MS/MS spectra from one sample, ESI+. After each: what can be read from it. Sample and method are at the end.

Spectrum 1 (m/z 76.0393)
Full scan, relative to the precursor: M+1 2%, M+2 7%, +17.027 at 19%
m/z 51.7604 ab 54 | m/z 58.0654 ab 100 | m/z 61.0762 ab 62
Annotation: Ion formula C2H6NO2+; adduct and structure open. This scan alone may not settle the call. Much of the strong signal is not assigned to this ion. RT = 179 s Energy setting: 40.

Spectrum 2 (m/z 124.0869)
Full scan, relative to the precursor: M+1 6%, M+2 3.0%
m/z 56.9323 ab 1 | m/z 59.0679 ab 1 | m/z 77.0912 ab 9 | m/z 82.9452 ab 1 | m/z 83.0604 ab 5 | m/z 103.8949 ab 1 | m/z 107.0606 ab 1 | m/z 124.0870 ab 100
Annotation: Ion formula C6H10N3+; adduct and structure open. RT = 181 s Energy setting: 40.

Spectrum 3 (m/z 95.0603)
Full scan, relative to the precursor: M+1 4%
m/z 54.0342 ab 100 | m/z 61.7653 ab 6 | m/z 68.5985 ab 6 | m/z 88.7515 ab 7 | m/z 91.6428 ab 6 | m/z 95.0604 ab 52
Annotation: Ion formula C5H7N2+; adduct and structure open. This scan alone may not settle the call. RT = 184 s Energy setting: 40.
Peak assignments: 95.0604 precursor | 54.0342 C3H4N+ loss of C2H3N

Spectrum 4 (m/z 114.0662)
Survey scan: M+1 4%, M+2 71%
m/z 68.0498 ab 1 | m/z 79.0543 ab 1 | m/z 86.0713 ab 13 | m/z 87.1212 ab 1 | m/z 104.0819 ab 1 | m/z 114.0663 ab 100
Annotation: Likely formula C4H7N3O ([M+H]+, ion C4H8N3O+). RT = 185 s Energy setting: 40.
Candidates for C4H7N3O [M+H]+, with the chance of each: Creatinine, Cn1cc(O)nc1N, p=0.12 | not listed, p=0.88
Peak assignments: 114.0663 precursor | 86.0713 C3H8N3+ loss of CO

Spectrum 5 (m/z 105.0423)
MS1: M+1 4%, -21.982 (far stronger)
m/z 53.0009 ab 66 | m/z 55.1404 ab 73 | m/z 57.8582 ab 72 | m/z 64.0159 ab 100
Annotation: Ion formula C4H6N2Na+; adduct and structure open. This ion alone may not settle the call. Much of the strong signal is not assigned to this ion. RT = 187 s Energy setting: 40.

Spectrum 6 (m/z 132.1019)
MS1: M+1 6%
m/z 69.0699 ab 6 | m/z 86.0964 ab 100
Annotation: Tentatively Isoleucine, CCC(C)C(N)C(=O)O or a related isomer (C6H13NO2, [M+H]+). Class: Carboxylic acids and derivatives. RT = 189 s Energy setting: 40.
Candidates for C6H13NO2 [M+H]+, with the chance of each: Isoleucine, CCC(C)C(N)C(=O)O, p=0.32 | Leucine, CC(C)CC(N)C(=O)O, p=0.09 | Norleucine, CCCCC(N)C(=O)O, p=0.03 | not listed, p=0.56
Peak assignments: 86.0964 C5H12N+ loss of CH2O2 | 69.0699 C5H9+ loss of CH5NO2

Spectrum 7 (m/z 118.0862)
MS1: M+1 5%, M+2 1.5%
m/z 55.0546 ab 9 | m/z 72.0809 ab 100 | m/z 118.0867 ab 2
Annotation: Ion formula C5H12NO2+; adduct and structure open. Class: Carboxylic acids and derivatives. RT = 189 s Energy setting: 40.
Peak assignments: 118.0867 precursor | 72.0809 C4H10N+ loss of CH2O2 | 55.0546 C4H7+ loss of CH5NO2

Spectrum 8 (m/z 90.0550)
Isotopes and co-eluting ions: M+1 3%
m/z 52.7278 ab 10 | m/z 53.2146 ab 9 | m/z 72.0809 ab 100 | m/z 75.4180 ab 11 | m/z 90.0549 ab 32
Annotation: Ion formula C3H8NO2+; adduct and structure open. This scan alone may not settle the call. Much of the strong signal is not assigned to this ion. RT = 190 s Energy setting: 40.

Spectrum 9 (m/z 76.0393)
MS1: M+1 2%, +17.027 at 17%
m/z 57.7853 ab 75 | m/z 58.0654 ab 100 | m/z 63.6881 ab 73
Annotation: Ion formula C2H6NO2+; adduct and structure open. This scan alone may not settle the call. Much of the strong signal is not assigned to this ion. RT = 192 s Energy setting: 40.

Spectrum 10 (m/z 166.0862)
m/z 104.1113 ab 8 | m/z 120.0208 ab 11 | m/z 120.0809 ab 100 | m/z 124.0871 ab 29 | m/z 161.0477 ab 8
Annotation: Likely formula C9H11NO2 ([M+H]+, ion C9H12NO2+). The spectrum may be mixed. RT = 192 s Energy setting: 40.
Candidates for C9H11NO2 [M+H]+, with the chance of each: Phenylalanine, NC(Cc1ccccc1)C(=O)O, p=0.27 | not listed, p=0.73
Peak assignments: 120.0809 C8H10N+ loss of CH2O2 | 120.0208 C7H4O2+•

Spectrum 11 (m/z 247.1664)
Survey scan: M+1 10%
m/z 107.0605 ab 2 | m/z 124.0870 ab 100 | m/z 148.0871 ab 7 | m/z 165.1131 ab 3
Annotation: Best ion formula, uncertain: C12H19N6+. RT = 193 s Energy setting: 40.
Peak assignments: 148.0871 C8H10N3+ loss of C4H9N3 | 124.0870 C6H10N3+ loss of C6H9N3

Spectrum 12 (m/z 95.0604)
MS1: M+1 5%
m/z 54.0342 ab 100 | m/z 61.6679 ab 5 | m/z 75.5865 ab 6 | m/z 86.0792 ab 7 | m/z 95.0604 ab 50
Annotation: Ion formula C5H7N2+; adduct and structure open. This scan alone may not settle the call. RT = 196 s Energy setting: 40.
Peak assignments: 95.0604 precursor | 54.0342 C3H4N+ loss of C2H3N

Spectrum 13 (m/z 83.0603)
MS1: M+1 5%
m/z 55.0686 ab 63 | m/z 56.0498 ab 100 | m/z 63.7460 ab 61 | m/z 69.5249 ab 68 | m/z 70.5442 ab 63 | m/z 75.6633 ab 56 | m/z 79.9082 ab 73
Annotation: Likely formula C4H6N2 ([M+H]+, ion C4H7N2+). Much of the strong signal is not assigned to this ion. RT = 198 s Energy setting: 40.

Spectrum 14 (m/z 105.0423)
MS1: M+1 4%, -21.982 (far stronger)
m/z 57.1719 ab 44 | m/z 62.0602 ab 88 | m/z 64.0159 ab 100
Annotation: Ion formula C4H6N2Na+; adduct and structure open. This ion alone may not settle the call. Much of the strong signal is not assigned to this ion. RT = 200 s Energy setting: 40.

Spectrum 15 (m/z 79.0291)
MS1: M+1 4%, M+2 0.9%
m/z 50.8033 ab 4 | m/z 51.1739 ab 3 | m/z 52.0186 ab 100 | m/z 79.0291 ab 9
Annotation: Ion formula C4H3N2+; adduct and structure open. This scan alone may not settle the call. RT = 200 s Energy setting: 40.
Peak assignments: 79.0291 precursor | 52.0186 C3H2N+ loss of HCN

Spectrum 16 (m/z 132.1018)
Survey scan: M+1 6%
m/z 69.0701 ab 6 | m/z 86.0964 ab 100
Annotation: Tentatively Isoleucine, CCC(C)C(N)C(=O)O or a related isomer (C6H13NO2, [M+H]+). Class: Carboxylic acids and derivatives. RT = 201 s Energy setting: 40.
Candidates for C6H13NO2 [M+H]+, with the chance of each: Isoleucine, CCC(C)C(N)C(=O)O, p=0.32 | Leucine, CC(C)CC(N)C(=O)O, p=0.09 | Norleucine, CCCCC(N)C(=O)O, p=0.03 | not listed, p=0.56
Peak assignments: 86.0964 C5H12N+ loss of CH2O2 | 69.0701 C5H9+ loss of CH5NO2

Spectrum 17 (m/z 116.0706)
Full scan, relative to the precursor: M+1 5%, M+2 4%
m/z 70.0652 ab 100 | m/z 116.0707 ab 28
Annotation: Tentatively Proline, O=C(O)C1CCCN1 (C5H9NO2, [M+H]+). Class: Carboxylic acids and derivatives. RT = 203 s Energy setting: 40.
Candidates for C5H9NO2 [M+H]+, with the chance of each: Proline, O=C(O)C1CCCN1, p=0.59 | not listed, p=0.41
Peak assignments: 116.0707 precursor | 70.0652 C4H8N+ loss of CH2O2

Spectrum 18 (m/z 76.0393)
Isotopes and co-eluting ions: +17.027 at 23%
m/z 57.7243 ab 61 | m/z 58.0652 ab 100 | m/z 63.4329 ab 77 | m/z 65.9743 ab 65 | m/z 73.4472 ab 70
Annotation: Best ion formula, uncertain: C2H6NO2+. This scan alone may not settle the call. Much of the strong signal is not assigned to this ion. RT = 204 s Energy setting: 40.

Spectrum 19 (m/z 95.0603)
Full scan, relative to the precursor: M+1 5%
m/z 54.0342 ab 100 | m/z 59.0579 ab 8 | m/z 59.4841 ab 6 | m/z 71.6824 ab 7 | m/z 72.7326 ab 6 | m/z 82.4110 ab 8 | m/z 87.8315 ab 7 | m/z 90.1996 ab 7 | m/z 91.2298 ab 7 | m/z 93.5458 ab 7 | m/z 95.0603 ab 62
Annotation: Ion formula C5H7N2+; adduct and structure open. This scan alone may not settle the call. RT = 208 s Energy setting: 40.
Peak assignments: 95.0603 precursor | 54.0342 C3H4N+ loss of C2H3N

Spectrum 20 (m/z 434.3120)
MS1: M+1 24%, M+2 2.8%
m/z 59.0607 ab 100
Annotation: Ion formula C23H40N5O3+; adduct and structure open. This ion alone may not settle the call. RT = 210 s Energy setting: 40.
Peak assignments: 59.0607 C2H7N2+

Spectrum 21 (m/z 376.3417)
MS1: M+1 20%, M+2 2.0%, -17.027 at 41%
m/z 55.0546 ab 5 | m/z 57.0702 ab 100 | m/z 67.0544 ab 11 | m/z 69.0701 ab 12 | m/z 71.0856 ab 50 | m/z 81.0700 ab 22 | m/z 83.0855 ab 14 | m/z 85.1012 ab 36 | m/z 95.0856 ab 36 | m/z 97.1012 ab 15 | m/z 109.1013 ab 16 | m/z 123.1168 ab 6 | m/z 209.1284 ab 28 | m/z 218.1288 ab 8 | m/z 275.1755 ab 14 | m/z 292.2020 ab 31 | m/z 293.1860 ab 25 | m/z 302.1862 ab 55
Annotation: Probably MG 18:0, C21H42O4, as [M+NH4]+. RT = 210 s Energy setting: 40.
Peak assignments: 123.1168 C9H15+ | 109.1013 C8H13+ | 97.1012 C7H13+ | 95.0856 C7H11+ | 85.1012 C6H13+ | 83.0855 C6H11+ | 81.0700 C6H9+ | 71.0856 C5H11+ | 69.0701 C5H9+ | 67.0544 C5H7+ | 57.0702 C4H9+ | 55.0546 C4H7+

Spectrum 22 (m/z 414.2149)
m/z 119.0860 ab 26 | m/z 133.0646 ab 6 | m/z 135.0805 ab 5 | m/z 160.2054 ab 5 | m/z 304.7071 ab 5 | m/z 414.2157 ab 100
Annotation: Best ion formula, uncertain: C21H33KN3O3+. This ion alone may not settle the call. RT = 211 s Energy setting: 40.
Peak assignments: 414.2157 precursor | 135.0805 C9H11O+ | 133.0646 C9H9O+ | 119.0860 C9H11+

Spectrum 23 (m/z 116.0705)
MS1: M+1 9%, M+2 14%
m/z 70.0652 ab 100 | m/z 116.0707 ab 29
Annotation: Best structure, with high confidence: Proline, O=C(O)C1CCCN1 (C5H9NO2, [M+H]+). Class: Carboxylic acids and derivatives. This scan alone may not settle the call. RT = 214 s Energy setting: 40.
Candidates for C5H9NO2 [M+H]+, with the chance of each: Proline, O=C(O)C1CCCN1, p=0.90 | not listed, p=0.10
Peak assignments: 116.0707 precursor | 70.0652 C4H8N+ pyrrolinium (proline/pyrrolidine immonium)

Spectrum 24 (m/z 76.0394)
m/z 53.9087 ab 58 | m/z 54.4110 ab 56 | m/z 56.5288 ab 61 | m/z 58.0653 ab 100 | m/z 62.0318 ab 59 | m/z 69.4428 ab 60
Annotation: Best ion formula, uncertain: C2H6NO2+. This scan alone may not settle the call. Much of the strong signal is not assigned to this ion. RT = 215 s Energy setting: 40.

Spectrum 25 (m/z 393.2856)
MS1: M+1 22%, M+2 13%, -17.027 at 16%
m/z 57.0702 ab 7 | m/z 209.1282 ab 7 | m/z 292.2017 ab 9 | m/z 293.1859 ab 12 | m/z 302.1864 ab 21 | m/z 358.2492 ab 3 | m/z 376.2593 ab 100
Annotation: Tentatively CC(C)(C)C(=O)Nc1cc(NC(=O)C(C)(C)C)cc(NC(=O)C(C)(C)C)c1 (C21H33N3O3, [M+NH4]+). Class: Benzene and substituted derivatives. RT = 221 s Energy setting: 40.
Candidates for C21H33N3O3 [M+NH4]+, with the chance of each: CC(C)(C)C(=O)Nc1cc(NC(=O)C(C)(C)C)cc(NC(=O)C(C)(C)C)c1, p=0.65 | N-[3,5-bis(2-methylbutanoylamino)phenyl]-2-methylbutanamide, CCC(C)C(=O)Nc1cc(NC(=O)C(C)CC)cc(NC(=O)C(C)CC)c1, p=0.05 | not listed, p=0.30
Peak assignments: 376.2593 C21H34N3O3+ loss of NH3 | 293.1859 C16H25N2O3+ loss of C5H12N2 | 292.2017 C16H26N3O2+ loss of C5H11NO | 209.1282 C11H17N2O2+ loss of C10H20N2O | 57.0702 C4H9+

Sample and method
Organism: Mus musculus
Mass spectrometer: Thermo Q Exactive Orbitrap
This injection: genotype: control (Arg1fl/fl); material: tumor interstitial fluid (pancreatic ductal adenocarcinoma); chromatography: HILIC; XBridge Amide (100 x 4.6mm,3.5um)
Data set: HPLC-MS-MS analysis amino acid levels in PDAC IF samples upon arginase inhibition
